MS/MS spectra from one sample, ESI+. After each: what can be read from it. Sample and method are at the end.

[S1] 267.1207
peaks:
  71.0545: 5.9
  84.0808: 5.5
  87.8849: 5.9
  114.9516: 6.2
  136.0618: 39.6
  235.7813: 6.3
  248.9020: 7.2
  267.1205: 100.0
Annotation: Fragments with one fitting formula: 136.0618 C5H6N5+, 84.0808 C5H10N+. Commonly read as 136.0618 (protonated adenine), though other structures fit. No confident formula. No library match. Retention 0.7 min.

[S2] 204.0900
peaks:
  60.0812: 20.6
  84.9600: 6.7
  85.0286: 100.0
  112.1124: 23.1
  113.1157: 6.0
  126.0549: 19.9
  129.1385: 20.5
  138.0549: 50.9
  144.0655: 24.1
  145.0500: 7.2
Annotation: Fragments with one fitting formula: 112.1124 C7H14N+, 60.0812 C3H10N+. No confident formula. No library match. Retention 0.8 min.

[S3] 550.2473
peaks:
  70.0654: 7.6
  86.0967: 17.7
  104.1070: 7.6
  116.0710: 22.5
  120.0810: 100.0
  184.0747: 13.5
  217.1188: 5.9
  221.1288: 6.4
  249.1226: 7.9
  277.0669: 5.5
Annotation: Fragments with one fitting formula: 120.0810 C8H10N+, 116.0710 C5H10NO2+, 104.1070 C5H14NO+, 86.0967 C5H12N+, 70.0654 C4H8N+. Commonly read as 120.0810 (phenylalanine immonium), though other structures fit. No confident formula. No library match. Retention 2.5 min.

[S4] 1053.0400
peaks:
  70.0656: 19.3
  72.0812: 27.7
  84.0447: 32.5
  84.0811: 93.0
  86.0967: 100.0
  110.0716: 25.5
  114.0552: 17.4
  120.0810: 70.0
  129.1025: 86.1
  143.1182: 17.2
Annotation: Fragments with one fitting formula: 143.1182 C7H15N2O+, 129.1025 C6H13N2O+, 120.0810 C8H10N+, 114.0552 C5H8NO2+, 110.0716 C5H8N3+, 86.0967 C5H12N+, 84.0811 C5H10N+, 84.0447 C4H6NO+, 72.0812 C4H10N+, 70.0656 C4H8N+. Commonly read as 120.0810 (phenylalanine immonium), 110.0716 (histidine immonium), 86.0967 (leucine or isoleucine immonium), though other structures fit. No confident formula. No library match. Retention 4.2 min.

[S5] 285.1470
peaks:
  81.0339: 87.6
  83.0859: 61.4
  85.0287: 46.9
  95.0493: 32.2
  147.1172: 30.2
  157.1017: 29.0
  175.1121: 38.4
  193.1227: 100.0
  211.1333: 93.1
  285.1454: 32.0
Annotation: Fragments with one fitting formula: 157.1017 C12H13+, 147.1172 C11H15+, 95.0493 C6H7O+, 85.0287 C4H5O2+, 83.0859 C6H11+, 81.0339 C5H5O+. No confident formula. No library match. Retention 4.4 min.

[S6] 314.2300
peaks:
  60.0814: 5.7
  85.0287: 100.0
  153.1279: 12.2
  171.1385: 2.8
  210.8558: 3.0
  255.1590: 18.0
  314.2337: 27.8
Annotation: Fragments with one fitting formula: 85.0287 C4H5O2+, 60.0814 C3H10N+. Commonly read as 85.0287 (the acylcarnitine marker), though other structures fit. No confident formula. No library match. Retention 4.5 min.

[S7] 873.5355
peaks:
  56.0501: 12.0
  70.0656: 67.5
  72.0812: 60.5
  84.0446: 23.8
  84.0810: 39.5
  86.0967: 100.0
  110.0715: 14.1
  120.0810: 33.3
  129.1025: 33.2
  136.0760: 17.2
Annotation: Fragments with one fitting formula: 136.0760 C8H10NO+, 129.1025 C6H13N2O+, 120.0810 C8H10N+, 110.0715 C5H8N3+, 86.0967 C5H12N+, 84.0810 C5H10N+, 84.0446 C4H6NO+, 72.0812 C4H10N+, 70.0656 C4H8N+, 56.0501 C3H6N+. Commonly read as 136.0760 (tyrosine immonium), 120.0810 (phenylalanine immonium), 84.0810 (lysine or pipecolate immonium), though other structures fit. No confident formula. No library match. Retention 4.7 min.

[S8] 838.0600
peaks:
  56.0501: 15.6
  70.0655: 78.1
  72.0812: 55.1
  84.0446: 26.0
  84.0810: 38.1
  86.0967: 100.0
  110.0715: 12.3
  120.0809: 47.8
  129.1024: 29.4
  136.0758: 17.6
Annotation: Fragments with one fitting formula: 136.0758 C8H10NO+, 129.1024 C6H13N2O+, 120.0809 C8H10N+, 110.0715 C5H8N3+, 86.0967 C5H12N+, 84.0810 C5H10N+, 84.0446 C4H6NO+, 72.0812 C4H10N+, 70.0655 C4H8N+, 56.0501 C3H6N+. Commonly read as 136.0758 (tyrosine immonium), 120.0809 (phenylalanine immonium), 84.0810 (lysine or pipecolate immonium), though other structures fit. No confident formula. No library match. Retention 4.7 min.

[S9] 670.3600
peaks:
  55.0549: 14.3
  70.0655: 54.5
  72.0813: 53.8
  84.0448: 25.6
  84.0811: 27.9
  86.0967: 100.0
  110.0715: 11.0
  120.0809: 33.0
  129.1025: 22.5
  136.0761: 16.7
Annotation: Fragments with one fitting formula: 136.0761 C8H10NO+, 129.1025 C6H13N2O+, 120.0809 C8H10N+, 110.0715 C5H8N3+, 86.0967 C5H12N+, 84.0811 C5H10N+, 84.0448 C4H6NO+, 72.0813 C4H10N+, 70.0655 C4H8N+, 55.0549 C4H7+. Commonly read as 136.0761 (tyrosine immonium), 120.0809 (phenylalanine immonium), 86.0967 (leucine or isoleucine immonium), though other structures fit. No confident formula. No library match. Retention 4.8 min.

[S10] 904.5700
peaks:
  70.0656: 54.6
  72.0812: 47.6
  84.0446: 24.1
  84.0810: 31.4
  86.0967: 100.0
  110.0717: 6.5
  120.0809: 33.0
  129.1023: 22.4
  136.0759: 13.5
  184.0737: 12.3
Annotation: Fragments with one fitting formula: 136.0759 C8H10NO+, 129.1023 C6H13N2O+, 120.0809 C8H10N+, 110.0717 C5H8N3+, 86.0967 C5H12N+, 84.0810 C5H10N+, 84.0446 C4H6NO+, 72.0812 C4H10N+, 70.0656 C4H8N+. Commonly read as 120.0809 (phenylalanine immonium), 84.0810 (lysine or pipecolate immonium), 84.0446 (glutamate or glutamine fragment), though other structures fit. No confident formula. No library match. Retention 4.8 min.

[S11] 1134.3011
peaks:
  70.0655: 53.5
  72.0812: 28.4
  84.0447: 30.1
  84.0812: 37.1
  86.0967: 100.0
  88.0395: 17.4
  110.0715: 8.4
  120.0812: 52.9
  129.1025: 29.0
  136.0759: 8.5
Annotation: Fragments with one fitting formula: 136.0759 C8H10NO+, 129.1025 C6H13N2O+, 120.0812 C8H10N+, 110.0715 C5H8N3+, 88.0395 C3H6NO2+, 86.0967 C5H12N+, 84.0812 C5H10N+, 84.0447 C4H6NO+, 72.0812 C4H10N+, 70.0655 C4H8N+. Commonly read as 120.0812 (phenylalanine immonium), 86.0967 (leucine or isoleucine immonium), 84.0812 (lysine or pipecolate immonium), though other structures fit. No confident formula. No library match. Retention 4.9 min.

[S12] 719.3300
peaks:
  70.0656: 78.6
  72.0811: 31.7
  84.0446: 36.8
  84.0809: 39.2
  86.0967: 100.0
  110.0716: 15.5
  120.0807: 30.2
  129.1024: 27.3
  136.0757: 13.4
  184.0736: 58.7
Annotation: Fragments with one fitting formula: 136.0757 C8H10NO+, 129.1024 C6H13N2O+, 120.0807 C8H10N+, 110.0716 C5H8N3+, 86.0967 C5H12N+, 84.0809 C5H10N+, 84.0446 C4H6NO+, 72.0811 C4H10N+, 70.0656 C4H8N+. Commonly read as 120.0807 (phenylalanine immonium), 110.0716 (histidine immonium), 84.0809 (lysine or pipecolate immonium), though other structures fit. Formula candidates: C39H51N4O5S2+ (score 0.31, explains 94%). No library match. Retention 5.0 min.

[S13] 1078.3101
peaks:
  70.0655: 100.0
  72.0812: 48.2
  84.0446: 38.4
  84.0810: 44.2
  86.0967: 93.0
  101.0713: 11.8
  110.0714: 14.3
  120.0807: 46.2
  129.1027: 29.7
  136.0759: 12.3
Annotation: Fragments with one fitting formula: 136.0759 C8H10NO+, 129.1027 C6H13N2O+, 120.0807 C8H10N+, 110.0714 C5H8N3+, 101.0713 C4H9N2O+, 86.0967 C5H12N+, 84.0810 C5H10N+, 84.0446 C4H6NO+, 72.0812 C4H10N+, 70.0655 C4H8N+. Commonly read as 120.0807 (phenylalanine immonium), 86.0967 (leucine or isoleucine immonium), 84.0810 (lysine or pipecolate immonium), though other structures fit. No confident formula. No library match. Retention 5.2 min.

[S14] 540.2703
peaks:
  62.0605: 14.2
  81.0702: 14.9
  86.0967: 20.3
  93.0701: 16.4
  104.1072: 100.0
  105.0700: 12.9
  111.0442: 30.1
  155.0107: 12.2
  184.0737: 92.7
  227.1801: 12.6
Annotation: Ion formula probably C25H44NNaO8P+. This ion alone may not settle the call. (p = 0.71). Retention 5.6 min.
Peak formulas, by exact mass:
  62.0605 C2H8NO+
  81.0702 C6H9+
  86.0967 C5H12N+
  93.0701 C7H9+
  104.1072 C5H14NO+
  105.0700 C8H9+
  111.0442 C6H7O2+
  227.1801 C17H23+

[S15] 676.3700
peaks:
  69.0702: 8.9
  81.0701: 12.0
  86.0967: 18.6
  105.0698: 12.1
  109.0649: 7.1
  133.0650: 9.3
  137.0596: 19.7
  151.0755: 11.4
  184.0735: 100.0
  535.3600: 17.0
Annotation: Fragments with one fitting formula: 109.0649 C7H9O+, 105.0698 C8H9+, 86.0967 C5H12N+, 81.0701 C6H9+, 69.0702 C5H9+. No confident formula. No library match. Retention 6.7 min.

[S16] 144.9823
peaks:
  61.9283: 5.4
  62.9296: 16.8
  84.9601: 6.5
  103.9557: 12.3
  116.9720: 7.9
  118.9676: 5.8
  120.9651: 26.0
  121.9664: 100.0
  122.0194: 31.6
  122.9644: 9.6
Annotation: Likely inorganic or metal-containing ion. (p = 0.80). Retention 6.9 min.

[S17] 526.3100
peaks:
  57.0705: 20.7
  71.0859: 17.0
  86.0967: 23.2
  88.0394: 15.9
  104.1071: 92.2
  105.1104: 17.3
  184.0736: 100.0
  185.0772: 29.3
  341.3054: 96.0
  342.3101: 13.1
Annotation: Fragments with one fitting formula: 104.1071 C5H14NO+, 88.0394 C3H6NO2+, 86.0967 C5H12N+, 71.0859 C5H11+, 57.0705 C4H9+. Commonly read as 104.1071 (choline), though other structures fit. No confident formula. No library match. Retention 7.0 min.

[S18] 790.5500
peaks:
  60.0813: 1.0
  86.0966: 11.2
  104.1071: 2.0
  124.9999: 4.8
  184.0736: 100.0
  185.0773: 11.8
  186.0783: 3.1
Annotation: A weak lead: PS 36:2, C42H78NO10P, [M+H]+. What was isolated is the M+2 isotope of that ion. (p = 0.55). Retention 7.6 min.

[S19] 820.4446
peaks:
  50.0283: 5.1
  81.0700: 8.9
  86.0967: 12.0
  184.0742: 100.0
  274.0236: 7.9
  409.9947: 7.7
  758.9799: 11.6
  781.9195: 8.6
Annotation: Fragments with one fitting formula: 86.0967 C5H12N+, 81.0700 C6H9+. No confident formula. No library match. Retention 8.5 min.

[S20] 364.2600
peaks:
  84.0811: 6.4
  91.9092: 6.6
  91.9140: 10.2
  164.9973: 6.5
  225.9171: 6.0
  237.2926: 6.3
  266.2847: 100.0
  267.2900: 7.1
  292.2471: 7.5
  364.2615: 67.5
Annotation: Ion formula probably C18H39NO4P+. This scan alone may not settle the call. (p = 0.78). Retention 9.1 min.
Peak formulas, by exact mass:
  84.0811 C5H10N+
  266.2847 C18H36N+ (H3PO4 lost)
  364.2615 C18H39NO4P+ precursor

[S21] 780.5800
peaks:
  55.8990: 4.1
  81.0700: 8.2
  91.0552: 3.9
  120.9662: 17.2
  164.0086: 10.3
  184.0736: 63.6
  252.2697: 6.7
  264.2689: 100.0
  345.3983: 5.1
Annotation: A weak lead: PE O-40:6, C45H80NO7P, [M+H]+. What was isolated is the M+2 isotope of that ion. (p = 0.53). Retention 9.1 min.

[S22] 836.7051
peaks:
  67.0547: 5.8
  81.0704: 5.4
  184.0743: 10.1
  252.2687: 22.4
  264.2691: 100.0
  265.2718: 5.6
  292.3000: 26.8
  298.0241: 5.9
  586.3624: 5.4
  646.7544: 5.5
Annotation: Fragments with one fitting formula: 81.0704 C6H9+, 67.0547 C5H7+. No confident formula. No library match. Retention 9.6 min.

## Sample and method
Organism: Mus musculus
Mass spectrometer: Q Exactive
Preparation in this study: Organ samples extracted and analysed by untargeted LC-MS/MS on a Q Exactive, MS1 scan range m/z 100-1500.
Run details: sex: female
Data set: ABX 3D Mouse Plates 22-28
Accession: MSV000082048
